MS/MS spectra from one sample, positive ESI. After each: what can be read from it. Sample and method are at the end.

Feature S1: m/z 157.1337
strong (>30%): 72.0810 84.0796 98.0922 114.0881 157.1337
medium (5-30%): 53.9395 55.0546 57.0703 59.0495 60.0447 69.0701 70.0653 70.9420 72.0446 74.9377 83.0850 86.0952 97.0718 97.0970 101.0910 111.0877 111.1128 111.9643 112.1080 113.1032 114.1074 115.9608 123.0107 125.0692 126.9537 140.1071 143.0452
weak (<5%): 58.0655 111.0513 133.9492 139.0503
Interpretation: Likely formula C8H16N2O ([M+H]+, ion C8H17N2O+). Some main peaks are unassigned, so the spectrum may be mixed. It comes off at 1.2 min.

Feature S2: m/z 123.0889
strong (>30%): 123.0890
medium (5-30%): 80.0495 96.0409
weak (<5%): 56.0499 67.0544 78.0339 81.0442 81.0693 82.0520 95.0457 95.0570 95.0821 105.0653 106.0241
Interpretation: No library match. No formula scored well. Precursor loses C2H4 to 95.0570. It comes off at 1.3 min.

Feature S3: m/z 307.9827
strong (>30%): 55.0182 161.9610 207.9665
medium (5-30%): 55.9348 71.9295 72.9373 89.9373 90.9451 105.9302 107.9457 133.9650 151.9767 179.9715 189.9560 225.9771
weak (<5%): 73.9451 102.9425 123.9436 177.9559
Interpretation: Likely inorganic or metal-containing ion. Estimated probability 0.80. It comes off at 1.4 min.

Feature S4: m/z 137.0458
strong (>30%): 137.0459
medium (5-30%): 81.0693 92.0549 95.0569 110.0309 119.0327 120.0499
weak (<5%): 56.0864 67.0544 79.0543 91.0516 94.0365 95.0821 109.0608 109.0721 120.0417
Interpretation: Likely formula C5H4N4O ([M+H]+, ion C5H5N4O+). It comes off at 1.4 min.

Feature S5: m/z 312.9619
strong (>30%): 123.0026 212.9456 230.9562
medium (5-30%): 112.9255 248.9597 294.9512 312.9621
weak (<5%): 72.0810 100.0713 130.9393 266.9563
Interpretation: Likely inorganic or metal-containing ion. Estimated probability 0.65. It comes off at 1.5 min.

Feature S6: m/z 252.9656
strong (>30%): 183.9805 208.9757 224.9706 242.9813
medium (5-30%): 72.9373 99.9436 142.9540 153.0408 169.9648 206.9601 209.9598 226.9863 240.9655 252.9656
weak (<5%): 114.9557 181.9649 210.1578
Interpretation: Likely inorganic or metal-containing ion. Estimated probability 0.80. It comes off at 1.2 min.

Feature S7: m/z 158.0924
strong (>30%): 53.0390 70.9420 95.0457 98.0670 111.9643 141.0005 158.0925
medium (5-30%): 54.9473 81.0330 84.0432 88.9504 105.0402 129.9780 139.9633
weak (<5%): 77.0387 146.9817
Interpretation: Tentative composition C6H12N3O2+. A better scan would help confirm this. Some main peaks are unassigned, so the spectrum may be mixed. It comes off at 1.3 min.

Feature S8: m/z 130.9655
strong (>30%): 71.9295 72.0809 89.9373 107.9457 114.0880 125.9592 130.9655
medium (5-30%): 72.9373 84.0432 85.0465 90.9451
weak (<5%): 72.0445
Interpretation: Likely inorganic or metal-containing ion. Estimated probability 0.80. It comes off at 1.3 min.

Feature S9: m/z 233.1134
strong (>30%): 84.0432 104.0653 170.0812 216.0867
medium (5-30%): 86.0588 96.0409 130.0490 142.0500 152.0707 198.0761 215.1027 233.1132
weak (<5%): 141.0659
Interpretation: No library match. No formula scored well. Precursor loses H2O + NH3 to 198.0761, C3H9NO2 to 142.0500. Low-mass fragments fit 130.0490 C5H8NO3+. It comes off at 1.2 min.

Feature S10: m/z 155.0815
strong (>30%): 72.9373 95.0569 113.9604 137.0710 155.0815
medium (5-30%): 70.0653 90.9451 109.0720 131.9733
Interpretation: The ion is C7H11N2O2+. A better scan would help confirm this. Some main peaks are unassigned, so the spectrum may be mixed. It comes off at 1.5 min.

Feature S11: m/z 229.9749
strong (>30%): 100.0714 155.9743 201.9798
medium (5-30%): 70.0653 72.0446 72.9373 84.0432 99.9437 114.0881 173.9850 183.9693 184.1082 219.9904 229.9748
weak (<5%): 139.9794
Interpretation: Likely iron adduct ion: FeC6H8NO5+. Estimated probability 0.86. It comes off at 1.2 min.

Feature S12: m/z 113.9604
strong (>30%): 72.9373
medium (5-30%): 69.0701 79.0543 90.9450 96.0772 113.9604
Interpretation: Likely inorganic or metal-containing ion. A better scan would help confirm this. Estimated probability 0.78. It comes off at 1.5 min.

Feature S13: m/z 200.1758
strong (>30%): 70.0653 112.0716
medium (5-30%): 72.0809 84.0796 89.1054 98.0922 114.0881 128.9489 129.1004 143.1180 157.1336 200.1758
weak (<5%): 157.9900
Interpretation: Tentative composition C10H22N3O+. The call may need more than this one scan. It comes off at 1.3 min.

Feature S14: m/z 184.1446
strong (>30%): 184.1445 [C9H18N3O+ precursor]
medium (5-30%): 85.0748 [C4H9N2+ (C5H9NO lost)] 86.0952 [C5H12N+ (C4H6N2O lost)] 100.0713 124.9981
weak (<5%): 56.9426 58.0291 [C2H4NO+ (C7H14N2 lost)] 60.0447 [C2H6NO+ (C7H12N2 lost)] 60.0811 [C3H10N+ (C6H8N2O lost)] 70.0653 [C4H8N+ (C5H10N2O lost)] 72.0809 [C4H10N+ (C5H8N2O lost)] 72.9373 73.9377 86.0224 98.9798 113.9604 114.9609 114.9637 142.9621
Interpretation: Tentative composition C9H18N3O+. Another ion of the same compound would help confirm this. Estimated probability 0.84. It comes off at 1.2 min.

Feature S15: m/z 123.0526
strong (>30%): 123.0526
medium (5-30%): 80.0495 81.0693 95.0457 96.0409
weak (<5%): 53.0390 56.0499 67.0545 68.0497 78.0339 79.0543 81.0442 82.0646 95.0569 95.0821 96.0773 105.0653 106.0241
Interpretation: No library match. No formula scored well. Precursor loses HCN to 96.0409, CO to 95.0569. Low-mass fragments fit 81.0442 C4H5N2+. It comes off at 1.4 min.

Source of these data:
Organism or sample type: Caenorhabditis elegans
MS platform: Q Exactive HF
Method: positive ion mode
Material: worm body (endo-metabolome)
Genotype: cest-33 mutant
Study: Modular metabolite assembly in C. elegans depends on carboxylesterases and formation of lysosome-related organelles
